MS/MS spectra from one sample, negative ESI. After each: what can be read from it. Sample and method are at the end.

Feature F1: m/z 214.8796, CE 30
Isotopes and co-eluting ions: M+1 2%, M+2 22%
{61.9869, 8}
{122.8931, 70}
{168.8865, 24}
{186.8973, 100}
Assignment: Likely inorganic or metal-containing ion. Estimated probability 0.80. Observed at 14.3 min.

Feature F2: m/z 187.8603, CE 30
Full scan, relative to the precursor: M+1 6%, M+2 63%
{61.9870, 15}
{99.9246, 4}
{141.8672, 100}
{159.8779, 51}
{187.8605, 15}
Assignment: Likely inorganic or metal-containing ion. Estimated probability 0.80. Observed at 14.3 min.

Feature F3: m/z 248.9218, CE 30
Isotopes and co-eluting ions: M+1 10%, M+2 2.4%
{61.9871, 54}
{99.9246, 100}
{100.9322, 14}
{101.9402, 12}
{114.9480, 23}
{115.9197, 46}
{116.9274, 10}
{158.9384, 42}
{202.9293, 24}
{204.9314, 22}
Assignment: Likely inorganic or metal-containing ion. Estimated probability 0.80. Observed at 14.3 min.

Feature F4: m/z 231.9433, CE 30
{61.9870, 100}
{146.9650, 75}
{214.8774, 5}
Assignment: Likely inorganic or metal-containing ion. Estimated probability 0.80. Observed at 14.3 min.

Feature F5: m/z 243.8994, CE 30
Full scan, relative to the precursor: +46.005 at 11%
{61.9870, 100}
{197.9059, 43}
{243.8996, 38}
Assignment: Likely inorganic or metal-containing ion. This scan alone may not settle the call. Estimated probability 0.78. Observed at 14.3 min.

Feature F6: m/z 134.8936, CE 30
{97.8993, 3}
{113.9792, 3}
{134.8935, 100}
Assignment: Likely inorganic or metal-containing ion. This scan alone may not settle the call. Estimated probability 0.72. Observed at 14.3 min.

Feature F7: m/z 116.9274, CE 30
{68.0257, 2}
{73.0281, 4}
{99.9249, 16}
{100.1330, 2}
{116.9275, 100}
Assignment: Likely inorganic or metal-containing ion. This scan alone may not settle the call. Estimated probability 0.77. Observed at 14.3 min.

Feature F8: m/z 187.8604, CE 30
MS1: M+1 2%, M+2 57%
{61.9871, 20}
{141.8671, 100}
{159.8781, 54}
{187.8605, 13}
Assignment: Likely inorganic or metal-containing ion. Estimated probability 0.80. Observed at 14.4 min.

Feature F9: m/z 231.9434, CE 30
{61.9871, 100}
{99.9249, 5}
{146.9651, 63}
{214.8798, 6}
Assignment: Likely inorganic or metal-containing ion. Estimated probability 0.80. Observed at 14.4 min.

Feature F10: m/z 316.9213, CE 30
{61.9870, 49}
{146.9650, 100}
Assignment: Likely inorganic or metal-containing ion. Estimated probability 0.65. Observed at 14.4 min.

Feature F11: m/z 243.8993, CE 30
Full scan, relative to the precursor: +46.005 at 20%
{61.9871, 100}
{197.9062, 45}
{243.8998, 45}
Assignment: Likely inorganic or metal-containing ion. Estimated probability 0.65. Observed at 14.4 min.

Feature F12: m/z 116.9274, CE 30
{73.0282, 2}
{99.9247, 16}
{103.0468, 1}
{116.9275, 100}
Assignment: Likely inorganic or metal-containing ion. This scan alone may not settle the call. Estimated probability 0.77. Observed at 14.4 min.

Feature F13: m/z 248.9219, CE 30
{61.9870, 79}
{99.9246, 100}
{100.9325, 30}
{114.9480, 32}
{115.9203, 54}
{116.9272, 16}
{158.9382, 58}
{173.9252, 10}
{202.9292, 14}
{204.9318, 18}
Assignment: Likely inorganic or metal-containing ion. Estimated probability 0.80. Observed at 14.4 min.

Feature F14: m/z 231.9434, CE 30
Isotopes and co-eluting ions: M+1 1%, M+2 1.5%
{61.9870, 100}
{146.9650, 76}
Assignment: Likely inorganic or metal-containing ion. Estimated probability 0.80. Observed at 14.4 min.

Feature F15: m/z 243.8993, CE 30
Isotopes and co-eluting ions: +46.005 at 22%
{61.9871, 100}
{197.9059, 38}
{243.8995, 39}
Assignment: Likely inorganic or metal-containing ion. Estimated probability 0.65. Observed at 14.4 min.

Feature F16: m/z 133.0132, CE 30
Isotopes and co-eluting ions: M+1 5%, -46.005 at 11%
{71.0125, 57} "C3H3O2- loss of CH2O3"
{73.0786, 9}
{115.0027, 100} "C4H3O4- loss of H2O"
{133.0129, 20} "C4H5O5- (precursor)"
Assignment: Composition C4H5O5-; not identified further. This scan alone may not settle the call. Estimated probability 0.96. Observed at 14.4 min.

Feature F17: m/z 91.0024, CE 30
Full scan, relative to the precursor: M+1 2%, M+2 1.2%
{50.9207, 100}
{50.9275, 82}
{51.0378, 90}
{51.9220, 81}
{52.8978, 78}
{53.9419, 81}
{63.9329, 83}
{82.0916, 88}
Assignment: Likely inorganic or metal-containing ion. Estimated probability 0.65. Observed at 14.4 min.

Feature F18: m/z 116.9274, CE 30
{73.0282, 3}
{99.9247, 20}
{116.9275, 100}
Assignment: Likely inorganic or metal-containing ion. This scan alone may not settle the call. Estimated probability 0.78. Observed at 14.4 min.

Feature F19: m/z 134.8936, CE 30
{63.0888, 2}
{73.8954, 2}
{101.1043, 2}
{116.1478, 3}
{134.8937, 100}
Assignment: Likely inorganic or metal-containing ion. This scan alone may not settle the call. Estimated probability 0.67. Observed at 14.5 min.

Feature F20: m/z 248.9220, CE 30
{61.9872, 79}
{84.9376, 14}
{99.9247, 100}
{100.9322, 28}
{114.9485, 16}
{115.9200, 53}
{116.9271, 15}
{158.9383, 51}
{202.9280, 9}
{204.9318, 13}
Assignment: Likely inorganic or metal-containing ion. Estimated probability 0.80. Observed at 14.5 min.

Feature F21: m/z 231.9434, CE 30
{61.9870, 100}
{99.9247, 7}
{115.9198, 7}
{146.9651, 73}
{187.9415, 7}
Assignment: Likely inorganic or metal-containing ion. Estimated probability 0.80. Observed at 14.5 min.

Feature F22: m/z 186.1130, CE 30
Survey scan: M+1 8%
{106.8789, 4}
{115.9203, 5}
{125.0961, 91} "C8H13O- loss of CH3NO2"
{139.8718, 8}
{142.1236, 5} "C8H16NO- loss of CO2"
{186.1131, 100} "C9H16NO3- (precursor)"
Assignment: [M-H]- of C9H17NO3; best candidate, uncertain: 9-amino-9-oxononanoic acid, NC(=O)CCCCCCCC(=O)O. Likely class: Fatty Acyls. Estimated probability 0.50. Observed at 14.5 min.
Candidates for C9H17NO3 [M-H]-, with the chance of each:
50% 9-amino-9-oxononanoic acid, NC(=O)CCCCCCCC(=O)O
4% 8-amino-2-methyl-8-oxooctanoic acid, CC(CCCCCC(N)=O)C(=O)O
46% not listed

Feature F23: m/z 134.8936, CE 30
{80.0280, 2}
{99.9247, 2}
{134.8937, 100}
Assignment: Likely inorganic or metal-containing ion. This scan alone may not settle the call. Estimated probability 0.74. Observed at 14.5 min.

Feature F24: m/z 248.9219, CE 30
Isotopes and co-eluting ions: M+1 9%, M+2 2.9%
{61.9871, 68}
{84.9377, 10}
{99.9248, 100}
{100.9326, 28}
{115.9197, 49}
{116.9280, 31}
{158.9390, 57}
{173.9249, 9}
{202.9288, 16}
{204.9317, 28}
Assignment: Likely inorganic or metal-containing ion. Estimated probability 0.80. Observed at 14.5 min.

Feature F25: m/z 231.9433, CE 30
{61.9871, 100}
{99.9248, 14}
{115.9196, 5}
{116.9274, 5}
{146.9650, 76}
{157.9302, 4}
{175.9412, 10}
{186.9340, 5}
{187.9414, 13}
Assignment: Likely inorganic or metal-containing ion. Estimated probability 0.80. Observed at 14.5 min.

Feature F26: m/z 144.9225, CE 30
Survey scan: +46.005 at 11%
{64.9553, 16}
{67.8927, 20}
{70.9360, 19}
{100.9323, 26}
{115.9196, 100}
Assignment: Likely inorganic or metal-containing ion. Estimated probability 0.65. Observed at 14.6 min.

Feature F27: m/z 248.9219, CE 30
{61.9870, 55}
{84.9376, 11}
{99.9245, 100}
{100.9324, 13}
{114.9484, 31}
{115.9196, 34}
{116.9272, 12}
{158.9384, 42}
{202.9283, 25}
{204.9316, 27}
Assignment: Likely inorganic or metal-containing ion. Estimated probability 0.80. Observed at 14.6 min.

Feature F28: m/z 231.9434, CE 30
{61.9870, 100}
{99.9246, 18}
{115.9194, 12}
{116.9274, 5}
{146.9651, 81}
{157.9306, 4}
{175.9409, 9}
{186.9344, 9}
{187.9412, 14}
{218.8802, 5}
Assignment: Likely inorganic or metal-containing ion. Estimated probability 0.80. Observed at 14.6 min.

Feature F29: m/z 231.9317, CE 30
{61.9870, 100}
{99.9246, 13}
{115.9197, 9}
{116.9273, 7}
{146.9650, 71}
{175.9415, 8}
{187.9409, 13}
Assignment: Likely inorganic or metal-containing ion. Estimated probability 0.80. The spectrum may be mixed. Observed at 14.6 min.

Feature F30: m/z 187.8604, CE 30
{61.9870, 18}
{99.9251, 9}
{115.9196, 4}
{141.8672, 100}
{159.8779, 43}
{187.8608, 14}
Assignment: Likely inorganic or metal-containing ion. Estimated probability 0.80. Observed at 14.6 min.

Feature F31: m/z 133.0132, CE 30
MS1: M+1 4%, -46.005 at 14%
{66.8870, 9}
{71.0126, 56} "C3H3O2- loss of CH2O3"
{115.0024, 100} "C4H3O4- loss of H2O"
{133.0132, 14} "C4H5O5- (precursor)"
Assignment: Composition C4H5O5-; not identified further. This scan alone may not settle the call. Estimated probability 0.95. Observed at 14.6 min.

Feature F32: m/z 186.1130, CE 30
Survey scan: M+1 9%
{97.0652, 3} "C6H9O- loss of C3H7NO2"
{115.9197, 4}
{125.0962, 75} "C8H13O- loss of CH3NO2"
{139.8717, 5}
{142.1224, 4} "C8H16NO- loss of CO2"
{186.1130, 100} "C9H16NO3- (precursor)"
Assignment: [M-H]- of C9H17NO3; best candidate, uncertain: 9-amino-9-oxononanoic acid, NC(=O)CCCCCCCC(=O)O. Likely class: Fatty Acyls. Estimated probability 0.50. Observed at 14.6 min.
Candidates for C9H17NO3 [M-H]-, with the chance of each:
50% 9-amino-9-oxononanoic acid, NC(=O)CCCCCCCC(=O)O
4% 8-amino-2-methyl-8-oxooctanoic acid, CC(CCCCCC(N)=O)C(=O)O
46% not listed

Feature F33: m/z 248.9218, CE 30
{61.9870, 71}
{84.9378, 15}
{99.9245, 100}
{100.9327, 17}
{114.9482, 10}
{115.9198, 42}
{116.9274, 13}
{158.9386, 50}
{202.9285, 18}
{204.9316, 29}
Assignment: Likely inorganic or metal-containing ion. Estimated probability 0.80. Observed at 14.6 min.

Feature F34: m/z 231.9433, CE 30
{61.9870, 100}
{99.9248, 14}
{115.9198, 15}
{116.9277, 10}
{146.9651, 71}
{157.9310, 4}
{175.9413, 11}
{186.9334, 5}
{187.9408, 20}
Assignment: Likely inorganic or metal-containing ion. Estimated probability 0.80. Observed at 14.6 min.

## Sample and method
Species: Arabidopsis thaliana
MS platform: Thermo Q Exactive HF hybrid Orbitrap
Method: HILIC amide, negative mode
Material: plant tissue
Title: Arabidopsis Nit1 knockout metabolomics
Repository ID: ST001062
